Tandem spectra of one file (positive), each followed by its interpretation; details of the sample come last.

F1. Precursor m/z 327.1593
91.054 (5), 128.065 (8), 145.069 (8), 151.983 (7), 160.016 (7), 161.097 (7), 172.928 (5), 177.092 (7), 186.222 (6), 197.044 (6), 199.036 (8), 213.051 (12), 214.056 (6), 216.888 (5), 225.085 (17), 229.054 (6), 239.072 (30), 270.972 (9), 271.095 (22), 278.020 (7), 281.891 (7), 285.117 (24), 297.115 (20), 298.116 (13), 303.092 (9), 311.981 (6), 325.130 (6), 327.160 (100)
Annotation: Best ion formula, uncertain: C20H23O4+. Eluted at 510 s.

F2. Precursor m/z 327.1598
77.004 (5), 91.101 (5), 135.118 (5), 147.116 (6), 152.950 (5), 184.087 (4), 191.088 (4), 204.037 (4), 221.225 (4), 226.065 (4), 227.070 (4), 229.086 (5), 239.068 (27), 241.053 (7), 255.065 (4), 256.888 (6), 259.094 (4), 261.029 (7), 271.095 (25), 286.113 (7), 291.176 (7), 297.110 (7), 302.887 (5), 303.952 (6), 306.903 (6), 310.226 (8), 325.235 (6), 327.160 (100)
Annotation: The ion is C20H23O4+. Eluted at 511 s.

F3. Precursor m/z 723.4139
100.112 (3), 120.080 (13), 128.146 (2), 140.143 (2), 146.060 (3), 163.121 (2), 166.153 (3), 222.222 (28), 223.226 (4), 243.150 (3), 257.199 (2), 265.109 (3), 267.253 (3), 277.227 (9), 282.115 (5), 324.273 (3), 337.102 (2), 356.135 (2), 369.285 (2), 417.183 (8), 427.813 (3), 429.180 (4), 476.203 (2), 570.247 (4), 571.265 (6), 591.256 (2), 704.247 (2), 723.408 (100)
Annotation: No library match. No formula scored well. Small ions: 140.143 C9H18N+, 100.112 C6H14N+. Eluted at 512 s.

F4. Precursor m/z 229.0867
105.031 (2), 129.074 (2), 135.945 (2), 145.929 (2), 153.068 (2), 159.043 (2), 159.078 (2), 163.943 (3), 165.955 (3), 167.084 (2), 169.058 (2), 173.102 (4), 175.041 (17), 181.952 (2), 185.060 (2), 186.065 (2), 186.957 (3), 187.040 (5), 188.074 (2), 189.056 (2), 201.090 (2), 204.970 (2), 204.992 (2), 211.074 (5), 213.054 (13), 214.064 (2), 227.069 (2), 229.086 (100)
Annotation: The ion is C14H13O3+. Eluted at 519 s.

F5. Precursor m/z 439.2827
81.070 (14, C6H9+), 85.101 (12, C6H13+), 109.101 (7, C8H13+), 127.015 (17, C2H8O4P+), 133.086 (6, C6H13O3+), 136.072 (8), 155.009 (24), 165.165 (5, C12H21+), 183.005 (6, C4H8O6P+), 183.039 (38), 184.046 (7), 201.051 (23, C5H14O6P+), 229.085 (5), 243.221 (8), 280.270 (10), 299.249 (7), 302.251 (5), 313.274 (100, C19H37O3+), 314.281 (22), 332.834 (8), 333.931 (6), 336.187 (5), 383.180 (5), 399.983 (5), 418.218 (5), 419.138 (5), 421.275 (55, C21H42O6P+ (loss of H2O)), 422.283 (5)
Annotation: [M+H]+ of C21H43O7P; a weak lead is CCCCCCCCCCCCCCCC(=O)OCC(O)COP(=O)(O)OCC or something close to it. Likely class: Glycerophospholipids. Eluted at 519 s.
Candidates for C21H43O7P [M+H]+, with the chance of each: CCCCCCCCCCCCCCCC(=O)OCC(O)COP(=O)(O)OCC 0.55; CCCCCCCCCCCCCCCC(=O)OCC(O)COP(=O)(OC)OC 0.09; something else 0.36

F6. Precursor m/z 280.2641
81.070 (6, C6H9+), 83.086 (8, C6H11+), 95.086 (11, C7H11+), 97.101 (4, C7H13+), 100.077 (3, C5H10NO+), 109.101 (10, C8H13+), 114.090 (7), 121.101 (4, C9H13+), 123.117 (7, C9H15+), 128.107 (8, C7H14NO+), 133.101 (4, C10H13+), 135.116 (3, C10H15+), 137.133 (5, C10H17+), 142.124 (4, C8H16NO+), 147.118 (5, C11H15+), 149.133 (4, C11H17+), 151.151 (4), 154.123 (3, C9H16NO+), 165.164 (5, C12H21+), 175.149 (4), 179.179 (7, C13H23+), 184.171 (4), 189.163 (4), 221.228 (4, C16H29+ (loss of C2H5NO)), 245.228 (23, C18H29+ (loss of H2O + NH3)), 263.237 (53, C18H31O+ (loss of NH3)), 264.240 (12), 280.264 (100, C18H34NO+ precursor)
Annotation: Probably FA 18:2 amide, C18H33NO, as [M+H]+. Eluted at 520 s.

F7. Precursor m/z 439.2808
85.101 (4, C6H13+), 90.975 (4), 98.987 (7), 111.117 (5, C8H15+), 127.013 (5), 155.012 (23), 169.016 (6), 174.023 (4), 177.030 (10, C6H10O4P+), 183.041 (65, C5H12O5P+), 184.050 (12), 200.985 (7), 201.051 (27, C5H14O6P+), 205.118 (6), 220.935 (5), 227.130 (4), 239.235 (5, C16H31O+), 250.939 (5), 252.182 (5), 273.088 (4), 313.274 (100, C19H37O3+), 314.275 (23), 320.258 (4), 321.105 (6), 321.913 (5), 325.867 (5), 421.181 (5), 421.272 (29, C21H42O6P+ (loss of H2O))
Annotation: [M+H]+ of C21H43O7P; a weak lead is CCCCCCCCCCCCCCCC(=O)OCC(O)COP(=O)(O)OCC or something close to it. Eluted at 520 s.
Candidates for C21H43O7P [M+H]+, with the chance of each: CCCCCCCCCCCCCCCC(=O)OCC(O)COP(=O)(O)OCC 0.57; CCCCCCCCCCCCCCCC(=O)OCC(O)COP(=O)(OC)OC 0.09; something else 0.34

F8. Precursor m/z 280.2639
81.069 (4, C6H9+), 83.086 (12, C6H11+), 95.085 (14, C7H11+), 97.101 (4, C7H13+), 100.076 (11, C5H10NO+), 109.103 (11, C8H13+), 114.090 (4, C6H12NO+), 121.101 (3, C9H13+), 123.117 (11, C9H15+), 128.105 (3), 133.100 (3, C10H13+), 135.115 (4), 142.122 (6, C8H16NO+), 147.118 (6, C11H15+), 151.149 (8, C11H19+), 161.128 (3), 163.148 (3, C12H19+), 165.163 (6, C12H21+), 175.148 (4), 179.181 (6, C13H23+), 182.154 (3, C11H20NO+ (loss of C7H14)), 184.170 (8, C11H22NO+ (loss of C7H12)), 198.186 (3, C12H24NO+ (loss of C6H10)), 245.227 (26, C18H29+ (loss of H2O + NH3)), 246.231 (5), 263.237 (56, C18H31O+ (loss of NH3)), 264.237 (7), 280.264 (100, C18H34NO+ precursor)
Annotation: Probably FA 18:2 amide, C18H33NO, as [M+H]+. Eluted at 521 s.

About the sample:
Species: Citrus sinensis
Mass spectrometer: maXis 4G
Preparation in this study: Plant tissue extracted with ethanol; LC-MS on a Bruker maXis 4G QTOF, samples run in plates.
Sample metadata: strain: Valencia; material: Budwood; hlb disease rating: 2.5; health: Unclassified; genotype: rootstock: Swingle
Study: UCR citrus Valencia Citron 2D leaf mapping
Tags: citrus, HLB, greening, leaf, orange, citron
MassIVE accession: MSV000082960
